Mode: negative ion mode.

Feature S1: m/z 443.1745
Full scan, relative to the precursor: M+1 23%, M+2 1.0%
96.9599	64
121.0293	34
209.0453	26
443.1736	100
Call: Ion C21H31O8S-, likely [M-H]- of C21H32O8S; structure open. This scan alone may not settle the call. tR 8.8 min. CE 30.
Peak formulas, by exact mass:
m/z 443.1736 precursor
m/z 209.0453 C10H9O5-
m/z 121.0293 C7H5O2-
m/z 96.9599 HO4S-
Candidates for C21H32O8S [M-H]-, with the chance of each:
CC12CCC(OS(=O)(=O)O)CC1=CCC1C2C(O)CC2(C)C1CCC2(O)C(=O)CO (in silico) (0.12)
other (0.88)

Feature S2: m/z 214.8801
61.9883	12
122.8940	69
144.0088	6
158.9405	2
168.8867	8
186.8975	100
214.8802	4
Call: Likely inorganic or metal-containing ion. tR 8.8 min. CE 30.

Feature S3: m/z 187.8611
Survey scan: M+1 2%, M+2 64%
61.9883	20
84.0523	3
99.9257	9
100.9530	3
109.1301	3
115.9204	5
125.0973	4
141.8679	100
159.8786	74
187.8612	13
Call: Likely inorganic or metal-containing ion. tR 8.9 min. CE 30.

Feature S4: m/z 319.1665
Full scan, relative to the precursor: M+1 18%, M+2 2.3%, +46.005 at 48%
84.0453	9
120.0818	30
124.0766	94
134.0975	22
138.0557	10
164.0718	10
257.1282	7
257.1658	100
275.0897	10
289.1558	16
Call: Best ion formula, uncertain: C17H23N2O4-. tR 8.9 min. CE 30.
Peak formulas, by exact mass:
m/z 289.1558 C16H21N2O3- loss of CH2O
m/z 257.1658 C16H21N2O- loss of CH2O3
m/z 164.0718 C9H10NO2-
m/z 138.0557 C7H8NO2-
m/z 134.0975 C9H12N-
m/z 124.0766 C7H10NO-
m/z 120.0818 C8H10N-
m/z 84.0453 C4H6NO-

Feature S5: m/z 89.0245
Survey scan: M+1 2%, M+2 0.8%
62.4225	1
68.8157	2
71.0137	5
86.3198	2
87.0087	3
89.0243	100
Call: The ion is C3H5O3-. This scan alone may not settle the call. tR 8.9 min. CE 30.

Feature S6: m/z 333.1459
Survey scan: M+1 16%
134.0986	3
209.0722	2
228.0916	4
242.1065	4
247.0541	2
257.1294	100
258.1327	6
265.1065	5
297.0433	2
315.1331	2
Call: Best ion formula, uncertain: C17H21N2O5-. Another ion of the same compound would help confirm this. tR 8.9 min. CE 30.
Peak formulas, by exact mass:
m/z 257.1294 C15H17N2O2- loss of C2H4O3

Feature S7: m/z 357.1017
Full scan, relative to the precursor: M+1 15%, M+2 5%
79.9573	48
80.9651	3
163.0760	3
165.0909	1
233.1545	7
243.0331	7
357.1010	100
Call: Tentatively Cc1c(C)c2c(c(C)c1OS(=O)(=O)O)CCC(C)(CCC(=O)O)O2 (C16H22O7S, [M-H]-). tR 9.0 min. CE 30.
Peak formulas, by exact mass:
m/z 357.1010 precursor
m/z 243.0331 C10H11O5S-
m/z 233.1545 C15H21O2-
m/z 163.0760 C10H11O2-
m/z 80.9651 HO3S-
Candidates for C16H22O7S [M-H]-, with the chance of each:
Cc1c(C)c2c(c(C)c1OS(=O)(=O)O)CCC(C)(CCC(=O)O)O2 (0.68)
Cc1c(C)c(OS(=O)(=O)O)c(C)c(CCC2(C)CCC(=O)O2)c1O (0.09)
other (0.23)

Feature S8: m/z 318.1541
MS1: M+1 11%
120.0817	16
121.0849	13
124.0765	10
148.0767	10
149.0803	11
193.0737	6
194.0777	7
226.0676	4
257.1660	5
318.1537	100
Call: Best ion formula, uncertain: C17H21N2O4-. The selected precursor is its M+1 isotope peak. tR 9.0 min. CE 30.

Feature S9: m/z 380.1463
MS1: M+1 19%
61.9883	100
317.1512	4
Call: Best ion formula, uncertain: C17H22N3O7-. tR 9.0 min. CE 30.

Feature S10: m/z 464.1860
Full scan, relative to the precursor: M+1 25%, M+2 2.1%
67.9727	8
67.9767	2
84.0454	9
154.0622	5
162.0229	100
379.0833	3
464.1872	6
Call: Best ion formula, uncertain: C22H30N3O6S-. tR 9.1 min. CE 30.
Peak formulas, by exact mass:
m/z 464.1872 precursor
m/z 162.0229 C5H8NO3S-
m/z 154.0622 C6H8N3O2-
m/z 84.0454 C4H6NO-

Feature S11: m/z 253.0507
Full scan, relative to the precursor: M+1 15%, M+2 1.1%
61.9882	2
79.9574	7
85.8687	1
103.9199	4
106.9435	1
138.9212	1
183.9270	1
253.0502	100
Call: Likely inorganic or metal-containing ion. tR 9.1 min. CE 30.

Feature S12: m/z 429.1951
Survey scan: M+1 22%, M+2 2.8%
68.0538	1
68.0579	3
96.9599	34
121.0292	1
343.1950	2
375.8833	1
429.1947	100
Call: Best ion formula, uncertain: C21H33O7S-. tR 9.2 min. CE 30.
Peak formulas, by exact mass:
m/z 429.1947 precursor
m/z 343.1950 C18H31O4S- loss of C3H2O3
m/z 96.9599 HO4S-
Candidates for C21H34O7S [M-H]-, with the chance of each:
Ptilosteroid B, C=CC1C(O)CC2C3CCC4C(O)C(O)C(OS(=O)(=O)O)CC4(C)C3CCC12C (0.12)
ptilosteroid C, C=CC1CC(O)C2C3CCC4C(O)C(O)C(OS(=O)(=O)O)CC4(C)C3CCC12C (0.09)
CC12CCC(OS(=O)(=O)O)CC1CCC1C2CCC2(C)C1CCC2(O)C(=O)CO (0.09)
other (0.70)

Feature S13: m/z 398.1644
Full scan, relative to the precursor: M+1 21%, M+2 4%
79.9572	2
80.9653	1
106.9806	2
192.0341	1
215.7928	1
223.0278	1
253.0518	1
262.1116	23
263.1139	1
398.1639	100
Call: Formula candidates: C19H28NO6S-, score 0.74. The first would be C19H29NO6S as [M-H]-. If C19H28NO6S-: assigned ions: 262.1116 C11H20NO4S-, 192.0341 C6H10NO4S-, 106.9806 C2H3O3S-. tR 9.2 min. CE 30.

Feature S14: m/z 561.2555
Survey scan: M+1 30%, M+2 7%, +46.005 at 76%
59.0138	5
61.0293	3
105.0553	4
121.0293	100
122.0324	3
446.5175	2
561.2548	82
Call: Formula candidates: C26H41O13-, score 0.90. If C26H41O13-: main product ions: 121.0293 C7H5O2-, 105.0553 C4H9O3-, 59.0138 C2H3O2-. tR 9.2 min. CE 30.

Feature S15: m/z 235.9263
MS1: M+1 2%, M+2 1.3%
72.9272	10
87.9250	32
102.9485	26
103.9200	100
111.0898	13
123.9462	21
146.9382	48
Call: Likely inorganic or metal-containing ion. tR 9.2 min. CE 30.

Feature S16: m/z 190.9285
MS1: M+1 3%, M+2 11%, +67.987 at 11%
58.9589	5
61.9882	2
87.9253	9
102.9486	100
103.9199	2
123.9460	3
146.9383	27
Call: Likely inorganic or metal-containing ion. tR 9.2 min. CE 30.

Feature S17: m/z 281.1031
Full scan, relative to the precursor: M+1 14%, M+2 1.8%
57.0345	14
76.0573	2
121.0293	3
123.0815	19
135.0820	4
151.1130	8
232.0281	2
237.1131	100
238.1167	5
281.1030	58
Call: Tentatively 3-carboxy-4-methyl-5-(4-oxopentyl)-2-furanpropanoic acid, CC(=O)CCCc1oc(CCC(=O)O)c(C(=O)O)c1C (C14H18O6, [M-H]-). tR 9.2 min. CE 30.
Peak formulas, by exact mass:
m/z 281.1030 precursor
m/z 237.1131 C13H17O4- loss of CO2
m/z 151.1130 C10H15O-
m/z 123.0815 C8H11O-
m/z 57.0345 C3H5O-
Candidates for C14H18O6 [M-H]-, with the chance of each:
3-carboxy-4-methyl-5-(4-oxopentyl)-2-furanpropanoic acid, CC(=O)CCCc1oc(CCC(=O)O)c(C(=O)O)c1C (0.68)
other (0.32)

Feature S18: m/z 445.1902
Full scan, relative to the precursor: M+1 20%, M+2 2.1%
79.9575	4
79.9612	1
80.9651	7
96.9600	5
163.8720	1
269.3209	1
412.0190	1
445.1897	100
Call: Ion C21H33O8S-, likely [M-H]- of C21H34O8S; structure open. tR 9.3 min. CE 30.
Peak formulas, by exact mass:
m/z 445.1897 precursor
m/z 96.9600 HO4S-
m/z 80.9651 HO3S-

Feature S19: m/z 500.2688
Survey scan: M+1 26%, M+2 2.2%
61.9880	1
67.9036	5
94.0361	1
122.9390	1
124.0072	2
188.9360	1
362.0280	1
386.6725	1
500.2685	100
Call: Best ion formula, uncertain: C25H42NO7S-. tR 9.3 min. CE 30.

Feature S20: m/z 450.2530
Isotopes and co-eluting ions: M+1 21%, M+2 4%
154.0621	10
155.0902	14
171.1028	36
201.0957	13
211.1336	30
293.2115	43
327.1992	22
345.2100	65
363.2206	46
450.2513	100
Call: Formula candidates: C21H40NO7S-, score 0.79. The first would be C21H41NO7S as [M-H]-. If C21H40NO7S-: peaks explained: 363.2206 C18H35O5S-, 345.2100 C18H33O4S-, 327.1992 C18H31O3S-, 293.2115 C18H29O3-, 211.1336 C12H19O3-, 201.0957 C10H17O2S-, 171.1028 C9H15O3-, 155.0902 C9H15S-. tR 9.4 min. CE 30.

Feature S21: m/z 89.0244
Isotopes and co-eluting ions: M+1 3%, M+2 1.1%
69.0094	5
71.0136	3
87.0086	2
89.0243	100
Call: Ion C3H5O3-, likely [M-H]- of C3H6O3; structure open. tR 9.4 min. CE 30.

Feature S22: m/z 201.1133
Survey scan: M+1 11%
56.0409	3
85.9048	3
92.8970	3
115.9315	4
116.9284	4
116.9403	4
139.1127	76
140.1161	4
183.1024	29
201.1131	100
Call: Likely Sebacic acid, O=C(O)CCCCCCCCC(=O)O (C10H18O4, [M-H]-). tR 9.5 min. CE 30.
Peak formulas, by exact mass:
m/z 201.1131 precursor
m/z 183.1024 C10H15O3- loss of H2O
m/z 139.1127 C9H15O- loss of CH2O3
Candidates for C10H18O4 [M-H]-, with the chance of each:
Sebacic acid, O=C(O)CCCCCCCCC(=O)O (0.80)
other (0.20)

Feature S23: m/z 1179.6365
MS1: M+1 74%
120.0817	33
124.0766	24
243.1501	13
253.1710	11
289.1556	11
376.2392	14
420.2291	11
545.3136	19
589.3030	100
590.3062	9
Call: Not annotated. tR 9.5 min. CE 30.

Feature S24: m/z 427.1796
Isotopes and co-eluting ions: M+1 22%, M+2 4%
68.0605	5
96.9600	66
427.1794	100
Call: Best ion formula, uncertain: C21H31O7S-. tR 9.5 min. CE 30.
Peak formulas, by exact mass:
m/z 427.1794 precursor
m/z 96.9600 HO4S-
Candidates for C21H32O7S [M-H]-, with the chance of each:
CC12CCC(=O)C=C1CCC1C2CCC2(C)C1CCC2(O)C(C)(O)OS(=O)(=O)O (0.37)
CC12CCC(=O)CC1CCC1C2C(O)CC2(C=O)C(CCOS(=O)(=O)O)CCC12 (0.06)
CC12CCC(O)CC1=CCC1C2CCC2(C)C(C(=O)C(O)OS(=O)(=O)O)CCC12 (0.03)
other (0.54)

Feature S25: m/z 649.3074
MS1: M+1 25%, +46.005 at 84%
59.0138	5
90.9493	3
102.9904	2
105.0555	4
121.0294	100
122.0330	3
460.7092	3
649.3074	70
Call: Formula candidates: C30H49O15-, score 0.87. The first would be C30H50O15 as [M-H]-. If C30H49O15-: assigned ions: 121.0294 C7H5O2-, 105.0555 C4H9O3-, 59.0138 C2H3O2-. tR 9.5 min. CE 30.

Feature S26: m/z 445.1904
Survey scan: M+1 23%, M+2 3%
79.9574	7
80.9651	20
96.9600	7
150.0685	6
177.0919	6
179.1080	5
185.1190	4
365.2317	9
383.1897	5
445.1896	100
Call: Ion C21H33O8S-, likely [M-H]- of C21H34O8S; structure open. This scan alone may not settle the call. tR 9.8 min. CE 30.
Peak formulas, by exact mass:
m/z 445.1896 precursor
m/z 383.1897 C20H31O5S- loss of CH2O3
m/z 185.1190 C10H17O3-
m/z 179.1080 C11H15O2-
m/z 177.0919 C11H13O2-
m/z 150.0685 C9H10O2-•
m/z 96.9600 HO4S-
m/z 80.9651 HO3S-

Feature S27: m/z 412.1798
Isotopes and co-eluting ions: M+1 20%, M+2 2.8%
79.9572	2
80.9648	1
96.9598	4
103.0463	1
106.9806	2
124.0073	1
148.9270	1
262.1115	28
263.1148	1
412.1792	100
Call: Best ion formula, uncertain: C20H30NO6S-. tR 9.9 min. CE 30.
Peak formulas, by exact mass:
m/z 412.1792 precursor
m/z 262.1115 C11H20NO4S-
m/z 106.9806 C2H3O3S-
m/z 96.9598 HO4S-
Candidates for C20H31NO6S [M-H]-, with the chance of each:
Cc1c(O)cc2c(c1C)OC(C)(CCCC(C)C(=O)NCCS(=O)(=O)O)CC2 (in silico) (0.15)
other (0.85)

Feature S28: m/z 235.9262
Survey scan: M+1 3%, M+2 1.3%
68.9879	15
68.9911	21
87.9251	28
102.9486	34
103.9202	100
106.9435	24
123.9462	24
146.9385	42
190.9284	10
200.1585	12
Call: Likely inorganic or metal-containing ion. tR 10.0 min. CE 30.

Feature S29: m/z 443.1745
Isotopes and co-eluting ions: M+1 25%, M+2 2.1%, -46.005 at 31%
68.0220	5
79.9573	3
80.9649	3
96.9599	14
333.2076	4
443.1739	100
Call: Best ion formula, uncertain: C21H31O8S-. Likely class: Steroids and steroid derivatives. tR 10.0 min. CE 30.
Peak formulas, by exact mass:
m/z 443.1739 precursor
m/z 333.2076 C20H29O4-
m/z 96.9599 HO4S-
m/z 80.9649 HO3S-

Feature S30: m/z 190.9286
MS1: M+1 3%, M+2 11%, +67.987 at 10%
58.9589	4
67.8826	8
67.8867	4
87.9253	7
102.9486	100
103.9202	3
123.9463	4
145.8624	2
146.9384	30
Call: Likely inorganic or metal-containing ion. tR 10.0 min. CE 30.

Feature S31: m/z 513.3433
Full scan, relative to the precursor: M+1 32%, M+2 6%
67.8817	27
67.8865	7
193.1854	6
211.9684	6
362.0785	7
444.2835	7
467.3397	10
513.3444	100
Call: Best ion formula, uncertain: C28H49O8-. tR 10.0 min. CE 30.

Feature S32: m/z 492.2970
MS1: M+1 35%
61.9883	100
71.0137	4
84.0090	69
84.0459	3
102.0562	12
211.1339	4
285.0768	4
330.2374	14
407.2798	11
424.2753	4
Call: Best ion formula, uncertain: C27H42NO7-. This scan alone may not settle the call. tR 10.1 min. CE 30.
Peak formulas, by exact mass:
m/z 407.2798 C24H39O5- loss of C3H3NO2
m/z 102.0562 C4H8NO2-
m/z 84.0090 C3H2NO2-
m/z 71.0137 C3H3O2-

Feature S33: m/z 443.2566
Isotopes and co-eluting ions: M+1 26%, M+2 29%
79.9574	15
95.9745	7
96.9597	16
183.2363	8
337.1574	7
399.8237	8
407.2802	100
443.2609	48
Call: Best ion formula, uncertain: C24H40ClO5-. tR 10.1 min. CE 30.
Peak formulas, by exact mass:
m/z 443.2609 precursor
m/z 407.2802 C24H39O5- loss of HCl
Candidates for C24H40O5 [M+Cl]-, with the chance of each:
cholic acid, CC(CCC(=O)O)C1CCC2C3C(O)CC4CC(O)CCC4(C)C3CC(O)C12C (0.21)
Muricholic acid, CC(CCC(=O)O)C1CCC2C3C(O)C(O)C4CC(O)CCC4(C)C3CCC12C (0.04)
1,3,12-Trihydroxycholan-24-oic acid, CC(CCC(=O)O)C1CCC2C3CCC4CC(O)CC(O)C4(C)C3CC(O)C12C (0.04)
other (0.71)

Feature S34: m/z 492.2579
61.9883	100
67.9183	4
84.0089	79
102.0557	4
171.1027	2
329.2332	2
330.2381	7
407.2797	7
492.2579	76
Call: Best ion formula, uncertain: C24H39NNaO8-. Another ion of the same compound would help confirm this. The spectrum may be mixed. tR 10.1 min. CE 30.
Peak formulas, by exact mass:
m/z 492.2579 precursor
m/z 84.0089 C3H2NO2-

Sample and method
Acquired on: Thermo Scientific Q Exactive Plus
